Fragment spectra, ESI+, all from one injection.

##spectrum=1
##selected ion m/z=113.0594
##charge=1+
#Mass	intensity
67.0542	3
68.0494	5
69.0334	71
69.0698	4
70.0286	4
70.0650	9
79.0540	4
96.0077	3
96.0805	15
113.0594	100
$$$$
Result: By mass alone: 79.0540 C6H7+, 70.0286 C3H4NO+, 69.0698 C5H9+, 69.0334 C4H5O+, 68.0494 C4H6N+. No formula scored well. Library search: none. Observed at 5.0 min.

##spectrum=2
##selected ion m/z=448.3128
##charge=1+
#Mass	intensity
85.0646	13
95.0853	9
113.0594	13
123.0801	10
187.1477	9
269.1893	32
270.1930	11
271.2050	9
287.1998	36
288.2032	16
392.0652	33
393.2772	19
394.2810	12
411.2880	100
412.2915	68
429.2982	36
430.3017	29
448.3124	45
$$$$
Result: Composition C27H43O5+; not identified further. What was isolated is the M+1 isotope of that ion. Confidence 0.98. Observed at 5.0 min.

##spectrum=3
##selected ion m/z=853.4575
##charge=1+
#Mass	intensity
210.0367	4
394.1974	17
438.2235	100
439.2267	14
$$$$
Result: Best ion formula, uncertain: C48H66N2NaO10+. Another ion of the same compound would help confirm this. Confidence 0.81. Observed at 5.0 min.
Annotated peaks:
- 394.1974 = C22H29NNaO4+
- 438.2235 = C24H33NNaO5+

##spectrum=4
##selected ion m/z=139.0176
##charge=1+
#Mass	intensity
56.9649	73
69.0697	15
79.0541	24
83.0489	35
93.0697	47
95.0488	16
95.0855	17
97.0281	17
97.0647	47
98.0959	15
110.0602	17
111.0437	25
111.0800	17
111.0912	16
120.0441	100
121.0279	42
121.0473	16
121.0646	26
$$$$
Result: Likely calcium adduct ion: CaC4H7N2O+. This scan alone may not settle the call. Confidence 0.77. Observed at 5.0 min.

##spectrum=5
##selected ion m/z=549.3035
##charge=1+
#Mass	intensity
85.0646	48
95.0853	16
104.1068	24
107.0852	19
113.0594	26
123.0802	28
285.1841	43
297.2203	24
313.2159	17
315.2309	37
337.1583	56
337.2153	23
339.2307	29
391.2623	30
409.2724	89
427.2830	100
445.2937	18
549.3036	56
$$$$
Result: Ion C30H45O9+, likely [M+H]+ of C30H44O9; structure open. Confidence 0.79. Observed at 5.1 min.
Annotated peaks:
- 85.0646 = C5H9O+
- 95.0853 = C7H11+
- 107.0852 = C8H11+
- 113.0594 = C6H9O2+
- 123.0802 = C8H11O+
- 285.1841 = C19H25O2+
- 297.2203 = C21H29O+
- 313.2159 = C21H29O2+
- 315.2309 = C21H31O2+
- 337.2153 = C23H29O2+
- 339.2307 = C23H31O2+
- 391.2623 = C27H35O2+ (loss of C3H10O7)
- 409.2724 = C27H37O3+ (loss of C3H8O6)
- 427.2830 = C27H39O4+ (loss of C3H6O5)
- 445.2937 = C27H41O5+ (loss of C3H4O4)
- 549.3036 = C30H45O9+ precursor

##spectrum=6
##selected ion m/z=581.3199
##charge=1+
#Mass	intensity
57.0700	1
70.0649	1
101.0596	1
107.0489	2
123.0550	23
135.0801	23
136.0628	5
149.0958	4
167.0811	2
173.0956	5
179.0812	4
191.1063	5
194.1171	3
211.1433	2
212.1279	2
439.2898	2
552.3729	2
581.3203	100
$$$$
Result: Ion C33H45N2O7+, likely [M]+ of C33H45N2O7; structure open. Likely class: Benzene and substituted derivatives. Confidence 0.72. Observed at 5.1 min.
Annotated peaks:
- 57.0700 = C4H9+
- 70.0649 = C4H8N+
- 101.0596 = C5H9O2+
- 107.0489 = C7H7O+
- 123.0550 = C6H7N2O+
- 135.0801 = C9H11O+
- 136.0628 = C7H8N2O+•
- 149.0958 = C10H13O+
- 167.0811 = C8H11N2O2+
- 173.0956 = C12H13O+
- 179.0812 = C9H11N2O2+
- 191.1063 = C12H15O2+
- 194.1171 = C11H16NO2+
- 211.1433 = C11H19N2O2+
- 212.1279 = C11H18NO3+
- 581.3203 = C33H45N2O7+ precursor

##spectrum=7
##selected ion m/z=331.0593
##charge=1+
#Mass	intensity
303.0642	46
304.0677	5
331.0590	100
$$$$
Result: Best ion formula, uncertain: C20H11O5+. Confidence 0.78. Observed at 5.1 min.
Annotated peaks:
- 303.0642 = C19H11O4+ (loss of CO)
- 331.0590 = C20H11O5+ precursor
Chance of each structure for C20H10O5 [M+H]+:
- O=C1C(O)=c2c(c3ccc(=O)c4c(O)ccc2c4-3)-c2cccc(O)c21 (0.25)
- other (0.75)

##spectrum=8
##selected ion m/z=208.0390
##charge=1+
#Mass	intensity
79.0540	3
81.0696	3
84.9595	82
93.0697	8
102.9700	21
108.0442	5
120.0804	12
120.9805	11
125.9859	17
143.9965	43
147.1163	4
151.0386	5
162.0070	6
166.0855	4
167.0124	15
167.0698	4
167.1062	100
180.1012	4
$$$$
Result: Likely calcium adduct ion: CaC7H10N3O2+. Confidence 0.53. Observed at 5.1 min.

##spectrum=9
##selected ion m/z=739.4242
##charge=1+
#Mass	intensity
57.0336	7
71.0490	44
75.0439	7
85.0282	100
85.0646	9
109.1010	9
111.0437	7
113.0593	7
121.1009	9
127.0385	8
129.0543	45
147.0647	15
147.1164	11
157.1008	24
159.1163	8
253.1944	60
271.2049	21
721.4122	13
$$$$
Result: [M+H]+ of C39H62O13; a weak lead is CC1OC(OC2C(OC3CCC4(C)C(=CCC5C4CCC4(C)C5CC5OC6(CCC(CO)CO6)C(C)C54)C3)OC(CO)C(O)C2O)C(O)C(O)C1O or something close to it. Likely class: Steroids and steroid derivatives. Confidence 0.52. Observed at 5.1 min.
Annotated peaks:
- 57.0336 = C3H5O+
- 71.0490 = C4H7O+
- 75.0439 = C3H7O2+
- 85.0282 = C4H5O2+
- 85.0646 = C5H9O+
- 109.1010 = C8H13+
- 111.0437 = C6H7O2+
- 113.0593 = C6H9O2+
- 121.1009 = C9H13+
- 127.0385 = C6H7O3+
- 129.0543 = C6H9O3+
- 147.0647 = C6H11O4+
- 147.1164 = C11H15+
- 157.1008 = C12H13+
- 159.1163 = C12H15+
- 253.1944 = C19H25+
- 271.2049 = C19H27O+
- 721.4122 = C39H61O12+ (loss of H2O)

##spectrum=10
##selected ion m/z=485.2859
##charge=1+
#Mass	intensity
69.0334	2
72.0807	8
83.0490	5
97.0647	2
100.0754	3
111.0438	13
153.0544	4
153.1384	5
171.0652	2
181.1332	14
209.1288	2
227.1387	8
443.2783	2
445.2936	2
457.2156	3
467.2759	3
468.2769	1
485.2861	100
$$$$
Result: Composition C27H42NaO6+; not identified further. This scan alone may not settle the call. Observed at 5.1 min.

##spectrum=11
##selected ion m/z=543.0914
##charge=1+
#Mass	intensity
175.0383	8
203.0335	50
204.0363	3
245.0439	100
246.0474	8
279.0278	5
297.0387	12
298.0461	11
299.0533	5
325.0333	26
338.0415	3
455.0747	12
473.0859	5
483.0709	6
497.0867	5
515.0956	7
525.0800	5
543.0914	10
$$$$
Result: Ion C29H19O11+, likely [M+H]+ of C29H18O11; structure open. Confidence 0.89. Observed at 5.1 min.
Annotated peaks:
- 175.0383 = C10H7O3+
- 203.0335 = C11H7O4+
- 245.0439 = C13H9O5+
- 297.0387 = C16H9O6+
- 298.0461 = C16H10O6+•
- 299.0533 = C16H11O6+
- 325.0333 = C17H9O7+
- 455.0747 = C26H15O8+ (loss of C3H4O3)
- 473.0859 = C26H17O9+ (loss of C3H2O2)
- 483.0709 = C27H15O9+ (loss of C2H4O2)
- 497.0867 = C28H17O9+ (loss of CH2O2)
- 515.0956 = C28H19O10+ (loss of CO)
- 525.0800 = C29H17O10+ (loss of H2O)
- 543.0914 = C29H19O11+ precursor

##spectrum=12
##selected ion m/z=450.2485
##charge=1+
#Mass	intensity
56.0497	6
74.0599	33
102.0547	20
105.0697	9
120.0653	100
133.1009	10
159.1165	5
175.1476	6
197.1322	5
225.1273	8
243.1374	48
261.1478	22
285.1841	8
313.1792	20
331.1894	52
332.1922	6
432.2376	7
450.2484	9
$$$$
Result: Ion C24H36NO7+, likely [M+H]+ of C24H35NO7; structure open. This scan alone may not settle the call. Confidence 0.79. Observed at 5.1 min.
Annotated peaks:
- 56.0497 = C3H6N+
- 74.0599 = C3H8NO+
- 102.0547 = C4H8NO2+
- 105.0697 = C8H9+
- 120.0653 = C4H10NO3+
- 133.1009 = C10H13+
- 159.1165 = C12H15+
- 175.1476 = C13H19+
- 197.1322 = C15H17+
- 225.1273 = C16H17O+
- 243.1374 = C16H19O2+
- 261.1478 = C16H21O3+ (loss of C8H15NO4)
- 285.1841 = C19H25O2+ (loss of C5H11NO5)
- 313.1792 = C20H25O3+ (loss of C4H11NO4)
- 331.1894 = C20H27O4+ (loss of C4H9NO3)
- 432.2376 = C24H34NO6+ (loss of H2O)
- 450.2484 = C24H36NO7+ precursor

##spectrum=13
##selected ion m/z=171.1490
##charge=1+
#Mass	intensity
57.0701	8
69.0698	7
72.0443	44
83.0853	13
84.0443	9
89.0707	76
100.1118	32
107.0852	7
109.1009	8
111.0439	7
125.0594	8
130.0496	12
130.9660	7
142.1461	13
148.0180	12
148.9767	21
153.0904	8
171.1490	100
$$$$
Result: Ion C9H19N2O+, likely [M+H]+ of C9H18N2O; structure open. Confidence 0.86. Observed at 5.1 min.
Annotated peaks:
- 57.0701 = C4H9+ (loss of C5H10N2O)
- 69.0698 = C5H9+ (loss of C4H10N2O)
- 72.0443 = C3H6NO+ (loss of C6H13N)
- 83.0853 = C6H11+ (loss of C3H8N2O)
- 84.0443 = C4H6NO+ (loss of C5H13N)
- 89.0707 = C3H9N2O+ (loss of C6H10)
- 100.1118 = C6H14N+ (loss of C3H5NO)
- 107.0852 = C8H11+ (loss of CH8N2O)
- 109.1009 = C8H13+ (loss of CH6N2O)
- 171.1490 = C9H19N2O+ precursor

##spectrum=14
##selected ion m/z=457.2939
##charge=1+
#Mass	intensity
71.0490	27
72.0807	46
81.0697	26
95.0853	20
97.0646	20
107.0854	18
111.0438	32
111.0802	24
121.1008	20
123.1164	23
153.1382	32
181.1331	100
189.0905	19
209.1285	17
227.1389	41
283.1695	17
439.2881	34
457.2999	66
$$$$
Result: By mass alone: 153.1382 C9H17N2+, 123.1164 C9H15+, 121.1008 C9H13+, 111.0802 C7H11O+, 111.0438 C6H7O2+, 107.0854 C8H11+, 97.0646 C6H9O+, 95.0853 C7H11+, 81.0697 C6H9+, 72.0807 C4H10N+, 71.0490 C4H7O+. No formula scored well. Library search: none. Observed at 5.2 min.

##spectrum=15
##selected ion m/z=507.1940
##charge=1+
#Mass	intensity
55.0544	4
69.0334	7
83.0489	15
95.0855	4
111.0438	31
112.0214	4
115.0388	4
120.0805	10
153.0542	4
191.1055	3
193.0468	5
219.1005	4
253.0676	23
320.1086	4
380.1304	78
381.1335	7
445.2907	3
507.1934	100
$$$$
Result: By mass alone: 153.0542 C8H9O3+, 120.0805 C8H10N+, 111.0438 C6H7O2+, 95.0855 C7H11+, 83.0489 C5H7O+, 69.0334 C4H5O+, 55.0544 C4H7+. Formula candidates: C22H32N2NaO10+ 0.23. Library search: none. Observed at 5.2 min.

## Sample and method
Species: Alternaria
Mass spectrometer: Q Exactive
Time: 3 weeks
Material: fungal culture extract
Method: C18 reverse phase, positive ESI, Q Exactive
Extract: ethyl acetate
Title: Chemical and Genetic Fungal Diversity
